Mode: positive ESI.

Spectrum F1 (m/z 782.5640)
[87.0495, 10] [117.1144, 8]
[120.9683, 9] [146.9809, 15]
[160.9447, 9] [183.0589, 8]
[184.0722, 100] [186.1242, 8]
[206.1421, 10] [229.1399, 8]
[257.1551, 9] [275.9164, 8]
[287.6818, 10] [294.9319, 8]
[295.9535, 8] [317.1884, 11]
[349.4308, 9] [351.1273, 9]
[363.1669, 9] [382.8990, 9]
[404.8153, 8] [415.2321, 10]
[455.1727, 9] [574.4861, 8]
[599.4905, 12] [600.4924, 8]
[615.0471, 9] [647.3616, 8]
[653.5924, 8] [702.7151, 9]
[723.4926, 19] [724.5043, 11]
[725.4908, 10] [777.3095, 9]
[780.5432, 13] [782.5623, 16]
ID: Tentatively the lipid PC 36:4 (C44H80NO8P, [M+H]+). Elutes at 693 s.
Peak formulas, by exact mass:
120.9683 C2H2O4P+
257.1551 C17H21O2+
723.4926 C41H72O8P+ (loss of C3H9N)
724.5043 C41H73O8P+•
782.5623 C44H81NO8P+ precursor

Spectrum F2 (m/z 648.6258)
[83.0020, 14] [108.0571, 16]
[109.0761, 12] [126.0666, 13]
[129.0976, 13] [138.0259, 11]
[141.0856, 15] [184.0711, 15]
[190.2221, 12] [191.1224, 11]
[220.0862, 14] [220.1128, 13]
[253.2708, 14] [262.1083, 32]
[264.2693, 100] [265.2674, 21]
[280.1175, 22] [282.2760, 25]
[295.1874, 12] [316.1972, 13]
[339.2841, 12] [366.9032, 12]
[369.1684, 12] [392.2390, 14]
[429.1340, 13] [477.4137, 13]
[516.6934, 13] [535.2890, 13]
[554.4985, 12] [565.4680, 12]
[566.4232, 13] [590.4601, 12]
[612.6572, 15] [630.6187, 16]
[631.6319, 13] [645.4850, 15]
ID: Tentatively the lipid Cer 42:1;O3 (C42H83NO4, [M+H-H2O]+). Some main peaks are unassigned, so the spectrum may be mixed. Elutes at 701 s.

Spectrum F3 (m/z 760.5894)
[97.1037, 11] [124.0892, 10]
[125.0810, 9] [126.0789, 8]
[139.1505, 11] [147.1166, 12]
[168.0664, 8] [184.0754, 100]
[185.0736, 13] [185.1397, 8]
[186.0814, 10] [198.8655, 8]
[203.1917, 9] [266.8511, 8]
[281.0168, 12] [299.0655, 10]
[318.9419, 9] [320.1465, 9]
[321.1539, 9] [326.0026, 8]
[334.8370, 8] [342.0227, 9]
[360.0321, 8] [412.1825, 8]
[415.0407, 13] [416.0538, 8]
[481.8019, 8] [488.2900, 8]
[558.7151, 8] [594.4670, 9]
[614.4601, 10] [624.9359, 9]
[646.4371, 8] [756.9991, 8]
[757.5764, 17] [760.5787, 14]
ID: Tentative composition C42H83NO8P+. A better scan would help confirm this. Elutes at 705 s.
Peak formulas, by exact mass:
147.1166 C11H15+
168.0664 C8H10NO3+
320.1465 C10H27NO8P+
760.5787 C42H83NO8P+ precursor

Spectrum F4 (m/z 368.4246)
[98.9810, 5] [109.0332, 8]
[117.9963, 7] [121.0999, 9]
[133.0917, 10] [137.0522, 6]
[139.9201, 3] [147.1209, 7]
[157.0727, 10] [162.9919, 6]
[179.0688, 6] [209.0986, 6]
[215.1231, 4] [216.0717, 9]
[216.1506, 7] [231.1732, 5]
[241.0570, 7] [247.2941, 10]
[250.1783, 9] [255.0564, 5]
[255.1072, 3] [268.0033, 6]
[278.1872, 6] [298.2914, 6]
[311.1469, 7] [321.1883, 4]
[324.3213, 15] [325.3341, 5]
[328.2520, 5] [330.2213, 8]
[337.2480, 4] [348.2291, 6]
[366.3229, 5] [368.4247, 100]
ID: Tentative composition C25H54N+. Elutes at 733 s.

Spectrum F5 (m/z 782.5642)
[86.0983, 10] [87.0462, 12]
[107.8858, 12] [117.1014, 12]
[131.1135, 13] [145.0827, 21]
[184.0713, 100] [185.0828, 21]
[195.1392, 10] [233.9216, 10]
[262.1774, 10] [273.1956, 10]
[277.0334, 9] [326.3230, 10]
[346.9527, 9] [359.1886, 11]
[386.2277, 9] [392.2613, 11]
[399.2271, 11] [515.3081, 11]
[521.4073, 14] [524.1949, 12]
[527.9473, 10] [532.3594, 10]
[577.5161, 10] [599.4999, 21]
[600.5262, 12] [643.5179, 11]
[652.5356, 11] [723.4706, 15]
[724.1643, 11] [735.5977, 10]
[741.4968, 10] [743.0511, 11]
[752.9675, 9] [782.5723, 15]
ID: Tentative composition C44H81NO8P+. A better scan would help confirm this. Elutes at 740 s.

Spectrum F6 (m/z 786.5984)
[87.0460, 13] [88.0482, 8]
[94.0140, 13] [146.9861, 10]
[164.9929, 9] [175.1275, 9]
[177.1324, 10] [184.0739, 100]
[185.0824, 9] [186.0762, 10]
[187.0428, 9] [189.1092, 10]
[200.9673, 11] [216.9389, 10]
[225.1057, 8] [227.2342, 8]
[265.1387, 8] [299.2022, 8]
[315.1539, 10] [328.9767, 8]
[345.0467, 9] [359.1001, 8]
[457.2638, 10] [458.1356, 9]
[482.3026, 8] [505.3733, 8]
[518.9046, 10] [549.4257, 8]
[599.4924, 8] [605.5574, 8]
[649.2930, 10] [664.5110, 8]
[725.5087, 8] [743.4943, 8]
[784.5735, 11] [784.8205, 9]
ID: Tentative composition C44H85NO8P+. Class: Glycerophospholipids. Elutes at 750 s.
Peak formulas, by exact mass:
94.0140 CH4NO4+
299.2022 C20H27O2+
549.4257 C30H62O6P+

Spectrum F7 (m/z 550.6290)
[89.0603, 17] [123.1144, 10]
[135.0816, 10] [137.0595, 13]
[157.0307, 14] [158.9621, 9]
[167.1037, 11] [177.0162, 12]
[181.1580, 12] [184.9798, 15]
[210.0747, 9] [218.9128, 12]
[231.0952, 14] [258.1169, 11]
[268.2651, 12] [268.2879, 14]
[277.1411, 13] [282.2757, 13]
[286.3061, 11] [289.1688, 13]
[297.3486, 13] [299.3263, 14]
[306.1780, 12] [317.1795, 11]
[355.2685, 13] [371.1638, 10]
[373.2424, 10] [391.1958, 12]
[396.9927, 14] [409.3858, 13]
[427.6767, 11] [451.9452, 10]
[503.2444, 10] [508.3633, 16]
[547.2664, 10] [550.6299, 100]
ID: Tentative composition C38H80N+. A better scan would help confirm this. Some main peaks are unassigned, so the spectrum may be mixed. Elutes at 758 s.

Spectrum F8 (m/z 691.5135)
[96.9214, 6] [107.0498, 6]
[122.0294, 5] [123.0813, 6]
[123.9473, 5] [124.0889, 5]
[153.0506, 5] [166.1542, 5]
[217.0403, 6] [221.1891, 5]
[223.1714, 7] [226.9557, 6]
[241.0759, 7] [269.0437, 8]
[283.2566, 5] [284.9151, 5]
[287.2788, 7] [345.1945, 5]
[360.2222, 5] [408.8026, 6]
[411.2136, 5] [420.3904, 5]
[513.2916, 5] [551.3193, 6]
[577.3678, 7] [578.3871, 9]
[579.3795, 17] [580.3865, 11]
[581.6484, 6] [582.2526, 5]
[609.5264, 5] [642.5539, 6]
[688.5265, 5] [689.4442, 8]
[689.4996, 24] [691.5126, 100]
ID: Fragments with one fitting formula: 123.0813 C8H11O+, 107.0498 C7H7O+. No formula scored well. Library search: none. Elutes at 771 s.

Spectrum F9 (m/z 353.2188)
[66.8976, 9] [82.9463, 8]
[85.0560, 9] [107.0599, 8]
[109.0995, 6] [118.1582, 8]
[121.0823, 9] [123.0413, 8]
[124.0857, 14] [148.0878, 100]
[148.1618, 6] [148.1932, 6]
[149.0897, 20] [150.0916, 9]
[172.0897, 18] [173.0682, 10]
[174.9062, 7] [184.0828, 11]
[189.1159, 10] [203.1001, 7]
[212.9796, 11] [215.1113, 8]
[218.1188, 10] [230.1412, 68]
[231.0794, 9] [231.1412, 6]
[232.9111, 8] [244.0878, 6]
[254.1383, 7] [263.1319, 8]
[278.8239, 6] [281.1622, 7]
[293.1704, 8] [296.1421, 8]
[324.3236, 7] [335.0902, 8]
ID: Fragments with one fitting formula: 107.0599 C6H7N2+. No formula scored well. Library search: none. Elutes at 795 s.

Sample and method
Organism: Mus musculus
MS platform: maXis
Preparation in this study: Tissue and swab extracts in ethanol-water (9:1) or methanol-water (1:1) with sulfa drug internal standards; reverse phase C18 LC-MS, ESI positive, maXis impact HD QTOF.
Sample: method: extraction ethanol-water (9:1); C18 positive ESI; extract: ethanol-water (9:1); health: healthy; sex: female; genotype: specific pathogen free
Data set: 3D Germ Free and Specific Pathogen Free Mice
Keywords: mouse
